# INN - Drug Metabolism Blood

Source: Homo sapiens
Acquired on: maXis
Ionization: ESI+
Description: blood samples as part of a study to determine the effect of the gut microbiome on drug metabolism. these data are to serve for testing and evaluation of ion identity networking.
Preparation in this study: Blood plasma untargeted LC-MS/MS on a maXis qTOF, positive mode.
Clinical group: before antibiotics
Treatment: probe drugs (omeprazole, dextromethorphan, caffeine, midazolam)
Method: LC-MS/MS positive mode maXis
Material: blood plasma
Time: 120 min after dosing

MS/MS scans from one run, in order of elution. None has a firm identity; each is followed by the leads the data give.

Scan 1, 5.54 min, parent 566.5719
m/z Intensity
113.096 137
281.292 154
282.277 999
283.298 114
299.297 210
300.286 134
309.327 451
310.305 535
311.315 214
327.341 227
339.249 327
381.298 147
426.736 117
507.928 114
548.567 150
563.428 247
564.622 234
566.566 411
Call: Tentative composition C36H73N2O2+. The selected precursor is its M+1 isotope peak.

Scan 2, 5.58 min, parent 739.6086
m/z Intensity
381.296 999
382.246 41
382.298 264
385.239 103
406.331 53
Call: The ion is C42H84NaO8+. This scan alone may not settle the call. Estimated probability 0.93.

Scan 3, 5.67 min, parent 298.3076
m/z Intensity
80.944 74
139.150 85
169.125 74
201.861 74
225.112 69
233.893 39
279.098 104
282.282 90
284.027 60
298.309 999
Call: Tentative composition C19H40NO+. This scan alone may not settle the call.

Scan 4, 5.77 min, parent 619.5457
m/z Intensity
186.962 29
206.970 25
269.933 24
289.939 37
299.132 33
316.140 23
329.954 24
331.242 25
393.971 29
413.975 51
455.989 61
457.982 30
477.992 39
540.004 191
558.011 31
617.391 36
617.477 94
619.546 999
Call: Reads as inorganic or metal-containing ion. This scan alone may not settle the call. Estimated probability 0.77.

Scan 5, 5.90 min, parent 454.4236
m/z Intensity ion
98.097 40 C6H12N+
121.099 57 C9H13+
138.126 46 C9H16N+
166.121 420 C10H16NO+
184.130 303
185.134 107
269.306 89
270.313 126 C18H40N+
271.315 45
401.381 41 C28H49O+ (loss of 2 H2O + NH3)
408.417 56 C27H54NO+ (loss of CH2O2)
436.413 999 C28H54NO2+ (loss of H2O)
437.417 289
438.428 67
454.427 460 C28H56NO3+ (precursor)
Call: [M+H]+ of C28H55NO3; a weak lead is 10-(octadecylamino)-10-oxodecanoic acid, CCCCCCCCCCCCCCCCCCNC(=O)CCCCCCCCC(=O)O or something close to it. Likely class: Fatty Acyls. Estimated probability 0.64.
Chance of each structure for C28H55NO3 [M+H]+: 10-(octadecylamino)-10-oxodecanoic acid, CCCCCCCCCCCCCCCCCCNC(=O)CCCCCCCCC(=O)O, p=0.64 | something else, p=0.36

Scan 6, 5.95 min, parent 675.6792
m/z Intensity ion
142.119 85
158.961 91
170.154 130 C10H20NO+
190.901 93
198.184 85 C12H24NO+
219.214 88
299.199 96
321.318 110 C22H41O+
337.110 93
338.342 999 C22H44NO+
339.346 396
342.115 96
405.268 136
416.866 82
475.725 96
489.078 108
567.126 96
640.381 105
Call: The ion is C44H87N2O2+. This scan alone may not settle the call. Estimated probability 0.95.

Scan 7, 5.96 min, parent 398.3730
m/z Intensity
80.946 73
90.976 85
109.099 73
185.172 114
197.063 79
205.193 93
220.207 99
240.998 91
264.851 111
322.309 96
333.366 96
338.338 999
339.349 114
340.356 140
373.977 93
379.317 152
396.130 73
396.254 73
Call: Candidate ion formulas, none certain: C23H48N3O2+, score 0.11.

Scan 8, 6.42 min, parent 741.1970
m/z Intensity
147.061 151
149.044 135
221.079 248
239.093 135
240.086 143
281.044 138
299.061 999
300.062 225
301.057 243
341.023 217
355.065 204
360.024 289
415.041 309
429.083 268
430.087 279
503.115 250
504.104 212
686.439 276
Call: Reads as siloxane background ion. This scan alone may not settle the call. Estimated probability 0.92.
